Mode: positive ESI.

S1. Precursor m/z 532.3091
60.045	40	C2H6NO+
70.065	22	C4H8N+
84.081	100	C5H10N+
86.096	63	C5H12N+
115.050	28	C4H7N2O2+
129.102	73	C6H13N2O+
157.061	22	C6H9N2O3+
202.082	42	C7H12N3O4+
218.150	24	C9H20N3O3+
532.310	82	C22H42N7O8+ (precursor)
Identity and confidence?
Ion formula probably C22H42N7O8+. Retention time: 43 s.

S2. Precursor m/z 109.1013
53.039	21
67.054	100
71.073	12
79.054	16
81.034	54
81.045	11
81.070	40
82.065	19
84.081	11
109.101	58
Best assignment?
Losses from the precursor: C2H4 to 81.070, C3H6 to 67.054, C4H8 to 53.039. Fragments with one fitting formula: 81.070 C6H9+, 79.054 C6H7+, 67.054 C5H7+, 53.039 C4H5+. No formula scored well. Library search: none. Retention time: 45 s.

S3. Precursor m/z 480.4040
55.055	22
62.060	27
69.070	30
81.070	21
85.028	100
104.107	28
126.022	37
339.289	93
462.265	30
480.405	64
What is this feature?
Fragments with one fitting formula: 104.107 C5H14NO+, 85.028 C4H5O2+, 81.070 C6H9+, 69.070 C5H9+, 62.060 C2H8NO+, 55.055 C4H7+. Possible markers: 104.107 (choline). No formula scored well. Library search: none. Retention time: 187 s.

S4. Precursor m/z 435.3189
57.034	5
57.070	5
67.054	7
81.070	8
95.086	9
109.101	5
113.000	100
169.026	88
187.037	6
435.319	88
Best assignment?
Fragments with one fitting formula: 95.086 C7H11+, 81.070 C6H9+, 67.054 C5H7+, 57.070 C4H9+, 57.034 C3H5O+. No formula scored well. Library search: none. Retention time: 198 s.

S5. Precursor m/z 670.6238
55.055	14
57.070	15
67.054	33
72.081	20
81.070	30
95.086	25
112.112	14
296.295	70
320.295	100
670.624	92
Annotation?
Tentative formulas, best first: C43H80N3O2+ 0.55. The first would be C43H79N3O2 as [M+H]+. Under C43H80N3O2+: fragments: 320.295 C21H38NO+, 296.295 C19H38NO+, 112.112 C7H14N+, 95.086 C7H11+, 81.070 C6H9+, 72.081 C4H10N+, 67.054 C5H7+, 57.070 C4H9+, 55.055 C4H7+. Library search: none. Retention time: 222 s.

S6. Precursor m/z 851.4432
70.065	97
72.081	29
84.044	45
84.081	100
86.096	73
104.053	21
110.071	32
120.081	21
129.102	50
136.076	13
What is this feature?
Fragments with one fitting formula: 136.076 C8H10NO+, 129.102 C6H13N2O+, 120.081 C8H10N+, 110.071 C5H8N3+, 86.096 C5H12N+, 84.081 C5H10N+, 84.044 C4H6NO+, 72.081 C4H10N+, 70.065 C4H8N+. Possible markers: 120.081 (phenylalanine immonium), 110.071 (histidine immonium), 86.096 (leucine or isoleucine immonium). No formula scored well. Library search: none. Retention time: 359 s.

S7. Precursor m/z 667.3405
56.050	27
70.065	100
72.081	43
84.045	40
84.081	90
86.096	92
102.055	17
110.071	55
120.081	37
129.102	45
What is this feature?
Fragments with one fitting formula: 129.102 C6H13N2O+, 120.081 C8H10N+, 110.071 C5H8N3+, 102.055 C4H8NO2+, 86.096 C5H12N+, 84.081 C5H10N+, 84.045 C4H6NO+, 72.081 C4H10N+, 70.065 C4H8N+, 56.050 C3H6N+. Possible markers: 120.081 (phenylalanine immonium), 110.071 (histidine immonium), 86.096 (leucine or isoleucine immonium). Tentative formulas, best first: C28H51N4O14+ 0.08. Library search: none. Retention time: 363 s.

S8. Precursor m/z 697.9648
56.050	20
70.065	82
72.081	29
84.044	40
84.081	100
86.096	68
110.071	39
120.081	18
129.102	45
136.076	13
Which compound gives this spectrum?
Fragments with one fitting formula: 136.076 C8H10NO+, 129.102 C6H13N2O+, 120.081 C8H10N+, 110.071 C5H8N3+, 86.096 C5H12N+, 84.081 C5H10N+, 84.044 C4H6NO+, 72.081 C4H10N+, 70.065 C4H8N+, 56.050 C3H6N+. Possible markers: 120.081 (phenylalanine immonium), 110.071 (histidine immonium), 86.096 (leucine or isoleucine immonium). No formula scored well. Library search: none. Retention time: 363 s.

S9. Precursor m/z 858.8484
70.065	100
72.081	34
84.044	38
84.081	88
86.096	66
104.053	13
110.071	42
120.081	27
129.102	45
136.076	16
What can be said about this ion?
Fragments with one fitting formula: 136.076 C8H10NO+, 129.102 C6H13N2O+, 120.081 C8H10N+, 110.071 C5H8N3+, 86.096 C5H12N+, 84.081 C5H10N+, 84.044 C4H6NO+, 72.081 C4H10N+, 70.065 C4H8N+. Possible markers: 136.076 (tyrosine immonium), 120.081 (phenylalanine immonium), 110.071 (histidine immonium). No formula scored well. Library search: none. Retention time: 364 s.

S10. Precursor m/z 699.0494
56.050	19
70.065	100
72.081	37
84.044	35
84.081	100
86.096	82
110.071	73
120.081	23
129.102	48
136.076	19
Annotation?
Fragments with one fitting formula: 136.076 C8H10NO+, 129.102 C6H13N2O+, 120.081 C8H10N+, 110.071 C5H8N3+, 86.096 C5H12N+, 84.081 C5H10N+, 84.044 C4H6NO+, 72.081 C4H10N+, 70.065 C4H8N+, 56.050 C3H6N+. Possible markers: 136.076 (tyrosine immonium), 120.081 (phenylalanine immonium), 110.071 (histidine immonium). No formula scored well. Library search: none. Retention time: 364 s.

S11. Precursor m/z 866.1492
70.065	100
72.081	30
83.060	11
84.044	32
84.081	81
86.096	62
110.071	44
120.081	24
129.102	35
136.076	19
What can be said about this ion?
Fragments with one fitting formula: 136.076 C8H10NO+, 129.102 C6H13N2O+, 120.081 C8H10N+, 110.071 C5H8N3+, 86.096 C5H12N+, 84.081 C5H10N+, 84.044 C4H6NO+, 83.060 C4H7N2+, 72.081 C4H10N+, 70.065 C4H8N+. Possible markers: 136.076 (tyrosine immonium), 120.081 (phenylalanine immonium), 110.071 (histidine immonium). No formula scored well. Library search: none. Retention time: 368 s.

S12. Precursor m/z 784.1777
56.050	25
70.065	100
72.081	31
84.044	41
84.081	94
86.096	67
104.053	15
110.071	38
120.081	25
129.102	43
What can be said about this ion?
Fragments with one fitting formula: 129.102 C6H13N2O+, 120.081 C8H10N+, 110.071 C5H8N3+, 86.096 C5H12N+, 84.081 C5H10N+, 84.044 C4H6NO+, 72.081 C4H10N+, 70.065 C4H8N+, 56.050 C3H6N+. Possible markers: 120.081 (phenylalanine immonium), 110.071 (histidine immonium), 86.096 (leucine or isoleucine immonium). No formula scored well. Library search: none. Retention time: 371 s.

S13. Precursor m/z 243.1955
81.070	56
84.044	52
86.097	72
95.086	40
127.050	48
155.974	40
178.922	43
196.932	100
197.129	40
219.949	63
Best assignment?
Fragments with one fitting formula: 95.086 C7H11+, 81.070 C6H9+. No formula scored well. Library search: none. Retention time: 387 s.

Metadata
Species: Mus musculus
Mass spectrometer: Q Exactive
Study design: Small intestine tissue and luminal contents from mice infected with Trypanosoma cruzi (Chagas disease) or uninfected were profiled by untargeted LC-MS/MS. Samples were collected at 12 and 89 days post infection along intestinal positions.
Treatment: Trypanosoma cruzi infection
Method: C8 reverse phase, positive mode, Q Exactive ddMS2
Time: 89 days post infection
Setting: jejunum
Distance from anus: 25 cm
Material: small intestine tissue
Health: Chagas disease
Project: Mice GIMap Small-Intestine Positive
